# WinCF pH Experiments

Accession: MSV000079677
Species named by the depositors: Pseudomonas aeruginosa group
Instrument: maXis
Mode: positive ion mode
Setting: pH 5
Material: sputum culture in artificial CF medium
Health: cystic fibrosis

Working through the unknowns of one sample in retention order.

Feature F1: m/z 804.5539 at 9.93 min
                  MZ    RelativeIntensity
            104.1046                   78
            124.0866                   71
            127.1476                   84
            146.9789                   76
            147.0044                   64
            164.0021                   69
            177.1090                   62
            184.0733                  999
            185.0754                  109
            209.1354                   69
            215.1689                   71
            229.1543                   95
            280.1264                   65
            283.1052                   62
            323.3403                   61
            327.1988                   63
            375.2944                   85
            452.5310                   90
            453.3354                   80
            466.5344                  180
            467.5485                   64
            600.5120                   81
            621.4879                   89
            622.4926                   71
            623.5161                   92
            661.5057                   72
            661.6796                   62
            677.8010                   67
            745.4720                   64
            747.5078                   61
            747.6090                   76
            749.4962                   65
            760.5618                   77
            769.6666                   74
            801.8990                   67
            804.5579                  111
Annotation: C46H79NO8P+; most likely C46H78NO8P as [M+H]+. No structure assigned. Class: Glycerophospholipids.
Peak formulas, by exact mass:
- m/z 804.5579 C46H79NO8P+ (precursor)
- m/z 760.5618 C45H79NO6P+ loss of CO2
- m/z 466.5344 C32H68N+
- m/z 184.0733 C5H15NO4P+
- m/z 147.0044 CH8O6P+
- m/z 127.1476 C9H19+

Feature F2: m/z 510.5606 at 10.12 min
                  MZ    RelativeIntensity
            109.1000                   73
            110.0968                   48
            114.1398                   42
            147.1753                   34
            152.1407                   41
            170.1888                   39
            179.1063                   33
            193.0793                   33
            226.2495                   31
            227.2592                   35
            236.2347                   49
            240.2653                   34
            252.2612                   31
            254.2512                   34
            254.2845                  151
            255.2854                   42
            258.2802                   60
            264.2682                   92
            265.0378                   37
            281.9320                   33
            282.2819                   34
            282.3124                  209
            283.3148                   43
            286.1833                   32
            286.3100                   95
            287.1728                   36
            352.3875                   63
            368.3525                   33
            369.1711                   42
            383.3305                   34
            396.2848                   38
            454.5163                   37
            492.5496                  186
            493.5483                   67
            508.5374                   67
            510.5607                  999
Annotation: Best ion formula, uncertain: C34H72NO+.

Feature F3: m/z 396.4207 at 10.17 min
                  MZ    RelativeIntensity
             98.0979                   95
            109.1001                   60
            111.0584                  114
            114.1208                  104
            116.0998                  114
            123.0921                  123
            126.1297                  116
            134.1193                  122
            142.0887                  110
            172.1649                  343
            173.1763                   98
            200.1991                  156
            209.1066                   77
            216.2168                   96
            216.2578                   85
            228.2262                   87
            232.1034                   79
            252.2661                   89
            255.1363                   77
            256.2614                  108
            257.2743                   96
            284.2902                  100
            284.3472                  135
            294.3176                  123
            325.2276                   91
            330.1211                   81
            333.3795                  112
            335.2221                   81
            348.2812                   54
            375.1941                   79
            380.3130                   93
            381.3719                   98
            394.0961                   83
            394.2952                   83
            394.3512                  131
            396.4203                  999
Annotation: Best ion formula, uncertain: C26H54NO+. This scan alone may not settle the call.

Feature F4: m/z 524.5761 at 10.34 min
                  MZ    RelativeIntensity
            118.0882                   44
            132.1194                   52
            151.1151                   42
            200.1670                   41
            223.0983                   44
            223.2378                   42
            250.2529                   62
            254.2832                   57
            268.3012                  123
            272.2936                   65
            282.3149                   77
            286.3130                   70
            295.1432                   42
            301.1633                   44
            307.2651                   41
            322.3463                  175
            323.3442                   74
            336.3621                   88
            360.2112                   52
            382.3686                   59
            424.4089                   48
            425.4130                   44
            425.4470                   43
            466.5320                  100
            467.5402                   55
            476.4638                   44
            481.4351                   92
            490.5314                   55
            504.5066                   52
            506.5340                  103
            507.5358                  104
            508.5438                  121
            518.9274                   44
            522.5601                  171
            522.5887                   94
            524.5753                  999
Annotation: Best ion formula, uncertain: C35H74NO+.

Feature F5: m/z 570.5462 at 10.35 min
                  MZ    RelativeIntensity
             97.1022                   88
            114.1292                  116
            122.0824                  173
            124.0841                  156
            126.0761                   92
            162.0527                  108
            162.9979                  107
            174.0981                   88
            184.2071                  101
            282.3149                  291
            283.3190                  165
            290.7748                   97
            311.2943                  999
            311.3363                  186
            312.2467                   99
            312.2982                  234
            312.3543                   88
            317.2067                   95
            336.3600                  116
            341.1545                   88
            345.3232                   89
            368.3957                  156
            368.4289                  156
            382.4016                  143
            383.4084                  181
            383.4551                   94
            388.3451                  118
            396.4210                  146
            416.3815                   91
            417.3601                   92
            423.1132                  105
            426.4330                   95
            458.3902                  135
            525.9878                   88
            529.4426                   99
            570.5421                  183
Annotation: Best ion formula, uncertain: C35H72NO4+.

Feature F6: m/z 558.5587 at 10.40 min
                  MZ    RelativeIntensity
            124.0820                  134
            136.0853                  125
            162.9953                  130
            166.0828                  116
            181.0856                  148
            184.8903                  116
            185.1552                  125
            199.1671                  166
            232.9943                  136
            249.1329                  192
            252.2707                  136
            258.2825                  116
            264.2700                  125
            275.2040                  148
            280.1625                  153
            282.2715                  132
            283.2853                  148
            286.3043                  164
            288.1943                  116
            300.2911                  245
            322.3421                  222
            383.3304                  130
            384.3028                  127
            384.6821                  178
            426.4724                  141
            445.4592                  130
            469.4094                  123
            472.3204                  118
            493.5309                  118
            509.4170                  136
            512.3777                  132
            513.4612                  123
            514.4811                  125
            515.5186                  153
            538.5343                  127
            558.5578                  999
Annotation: Best ion formula, uncertain: C36H73NNaO+. Another ion of the same compound would help confirm this. Much of the strong signal is not assigned to this ion.

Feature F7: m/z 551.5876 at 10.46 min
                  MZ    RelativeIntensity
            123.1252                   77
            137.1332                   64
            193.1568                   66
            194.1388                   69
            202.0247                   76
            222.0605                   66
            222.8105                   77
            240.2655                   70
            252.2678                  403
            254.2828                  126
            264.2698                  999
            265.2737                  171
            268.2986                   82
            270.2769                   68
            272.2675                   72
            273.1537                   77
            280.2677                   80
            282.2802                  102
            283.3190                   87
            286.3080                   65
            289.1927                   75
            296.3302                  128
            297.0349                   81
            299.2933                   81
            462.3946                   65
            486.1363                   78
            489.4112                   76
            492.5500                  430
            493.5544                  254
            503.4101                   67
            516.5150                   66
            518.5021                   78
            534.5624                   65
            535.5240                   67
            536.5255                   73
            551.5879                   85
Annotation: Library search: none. Ranked ion formulas (unconfirmed): C36H75N2O+ (score 0.87, explains 58%). Top candidate: [M+H]+ of C36H74N2O. Assuming C36H75N2O+: fragments: 534.5624 C36H72NO+, 492.5500 C34H70N+, 296.3302 C20H42N+, 282.2802 C18H36NO+, 268.2986 C18H38N+, 264.2698 C18H34N+, 254.2828 C17H36N+, 252.2678 C17H34N+, 137.1332 C10H17+.

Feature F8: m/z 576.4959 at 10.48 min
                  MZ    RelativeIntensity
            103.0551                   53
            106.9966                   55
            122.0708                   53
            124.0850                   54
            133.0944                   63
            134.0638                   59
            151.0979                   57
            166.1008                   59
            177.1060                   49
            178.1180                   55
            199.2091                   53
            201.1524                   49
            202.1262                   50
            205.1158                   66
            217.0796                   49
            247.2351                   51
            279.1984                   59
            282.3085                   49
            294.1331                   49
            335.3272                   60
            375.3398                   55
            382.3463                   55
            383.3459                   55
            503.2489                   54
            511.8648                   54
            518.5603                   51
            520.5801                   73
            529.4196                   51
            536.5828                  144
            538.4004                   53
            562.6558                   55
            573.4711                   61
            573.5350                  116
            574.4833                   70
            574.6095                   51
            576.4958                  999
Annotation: Composition C34H67NNaO4+; not identified further. Another ion of the same compound would help confirm this.

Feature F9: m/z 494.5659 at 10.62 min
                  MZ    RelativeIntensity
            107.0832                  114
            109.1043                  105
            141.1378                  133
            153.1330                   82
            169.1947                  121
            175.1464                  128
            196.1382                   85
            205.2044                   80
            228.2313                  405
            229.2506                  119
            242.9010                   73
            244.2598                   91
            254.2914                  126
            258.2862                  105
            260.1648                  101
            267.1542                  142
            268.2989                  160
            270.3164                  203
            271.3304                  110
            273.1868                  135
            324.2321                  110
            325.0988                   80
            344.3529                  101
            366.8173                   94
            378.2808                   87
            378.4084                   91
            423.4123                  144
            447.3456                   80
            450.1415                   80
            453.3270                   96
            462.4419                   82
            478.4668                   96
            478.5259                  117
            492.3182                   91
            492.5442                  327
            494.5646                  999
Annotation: Best ion formula, uncertain: C34H72N+. Much of the strong signal is not assigned to this ion.

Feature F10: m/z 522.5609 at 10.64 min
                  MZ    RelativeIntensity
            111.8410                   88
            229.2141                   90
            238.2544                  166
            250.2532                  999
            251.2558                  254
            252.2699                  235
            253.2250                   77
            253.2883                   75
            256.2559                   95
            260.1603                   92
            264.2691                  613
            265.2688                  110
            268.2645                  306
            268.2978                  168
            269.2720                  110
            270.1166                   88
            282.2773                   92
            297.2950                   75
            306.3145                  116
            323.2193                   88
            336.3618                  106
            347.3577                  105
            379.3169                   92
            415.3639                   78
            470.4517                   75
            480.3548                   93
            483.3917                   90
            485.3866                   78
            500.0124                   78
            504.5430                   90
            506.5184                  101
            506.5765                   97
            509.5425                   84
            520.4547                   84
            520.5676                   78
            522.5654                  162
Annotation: Best ion formula, uncertain: C35H72NO+.
Peak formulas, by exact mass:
- m/z 522.5654 C35H72NO+ (precursor)
- m/z 336.3618 C23H46N+ loss of C12H26O
- m/z 282.2773 C18H36NO+
- m/z 268.2978 C18H38N+
- m/z 268.2645 C17H34NO+
- m/z 264.2691 C18H34N+
- m/z 253.2883 C18H37+
- m/z 252.2699 C17H34N+
- m/z 250.2532 C17H32N+

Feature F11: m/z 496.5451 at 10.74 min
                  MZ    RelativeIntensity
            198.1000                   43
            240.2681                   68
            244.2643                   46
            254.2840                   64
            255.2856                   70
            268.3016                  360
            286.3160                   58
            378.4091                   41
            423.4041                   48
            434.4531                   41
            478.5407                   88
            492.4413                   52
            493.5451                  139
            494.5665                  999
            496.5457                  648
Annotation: Best ion formula, uncertain: C33H70NO+.

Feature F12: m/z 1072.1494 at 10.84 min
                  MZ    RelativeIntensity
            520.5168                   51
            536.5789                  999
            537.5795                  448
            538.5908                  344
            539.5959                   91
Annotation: Best ion formula, uncertain: C72H147N2O2+. Another ion of the same compound would help confirm this. Much of the strong signal is not assigned to this ion.

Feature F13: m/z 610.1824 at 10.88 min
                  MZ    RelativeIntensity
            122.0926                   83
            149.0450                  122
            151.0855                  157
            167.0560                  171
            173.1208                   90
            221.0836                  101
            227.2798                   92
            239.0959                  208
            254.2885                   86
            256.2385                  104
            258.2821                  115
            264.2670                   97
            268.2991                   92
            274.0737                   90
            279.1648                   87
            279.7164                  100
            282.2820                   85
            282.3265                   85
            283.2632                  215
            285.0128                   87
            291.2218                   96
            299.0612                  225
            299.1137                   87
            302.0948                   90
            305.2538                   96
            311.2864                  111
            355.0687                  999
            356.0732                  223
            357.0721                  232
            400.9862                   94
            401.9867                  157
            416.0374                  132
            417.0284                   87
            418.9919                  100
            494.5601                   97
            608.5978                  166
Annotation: Reads as siloxane background ion. This scan alone may not settle the call.

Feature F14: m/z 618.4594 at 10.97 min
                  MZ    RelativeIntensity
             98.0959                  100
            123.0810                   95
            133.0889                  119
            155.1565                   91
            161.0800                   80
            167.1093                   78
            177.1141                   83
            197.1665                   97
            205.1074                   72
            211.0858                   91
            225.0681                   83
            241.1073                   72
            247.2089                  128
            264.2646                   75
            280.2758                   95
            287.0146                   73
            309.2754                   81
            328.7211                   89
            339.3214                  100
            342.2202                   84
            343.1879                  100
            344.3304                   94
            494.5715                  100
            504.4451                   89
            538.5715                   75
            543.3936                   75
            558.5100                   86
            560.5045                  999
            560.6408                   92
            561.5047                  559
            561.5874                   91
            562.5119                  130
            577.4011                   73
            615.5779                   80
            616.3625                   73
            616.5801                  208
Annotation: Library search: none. No formula scored well. By mass alone: 123.0810 C8H11O+, 98.0959 C6H12N+.

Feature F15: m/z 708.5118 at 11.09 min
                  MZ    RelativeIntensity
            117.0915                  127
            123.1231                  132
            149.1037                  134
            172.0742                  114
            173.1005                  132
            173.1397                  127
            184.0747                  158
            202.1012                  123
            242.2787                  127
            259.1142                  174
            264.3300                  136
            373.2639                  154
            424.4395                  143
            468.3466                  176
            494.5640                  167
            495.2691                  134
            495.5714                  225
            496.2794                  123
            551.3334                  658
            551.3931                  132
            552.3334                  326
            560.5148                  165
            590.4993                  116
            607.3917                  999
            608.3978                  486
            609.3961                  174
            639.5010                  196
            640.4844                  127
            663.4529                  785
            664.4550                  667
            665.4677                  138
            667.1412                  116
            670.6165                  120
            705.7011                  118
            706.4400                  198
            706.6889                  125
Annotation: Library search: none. No formula scored well. Neutral losses: C2H7N to 663.4529. By mass alone: 117.0915 C6H13O2+.

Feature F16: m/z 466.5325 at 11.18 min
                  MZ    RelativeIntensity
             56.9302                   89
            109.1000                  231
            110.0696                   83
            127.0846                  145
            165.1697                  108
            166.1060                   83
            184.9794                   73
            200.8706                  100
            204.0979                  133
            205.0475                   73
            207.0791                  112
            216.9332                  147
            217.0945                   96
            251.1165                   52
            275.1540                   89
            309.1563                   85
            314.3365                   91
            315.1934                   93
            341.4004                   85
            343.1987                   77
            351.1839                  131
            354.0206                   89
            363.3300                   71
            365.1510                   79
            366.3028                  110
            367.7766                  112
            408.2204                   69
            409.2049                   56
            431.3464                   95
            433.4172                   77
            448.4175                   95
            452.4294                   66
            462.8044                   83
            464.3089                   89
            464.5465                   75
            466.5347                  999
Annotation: Best ion formula, uncertain: C32H68N+. This scan alone may not settle the call.
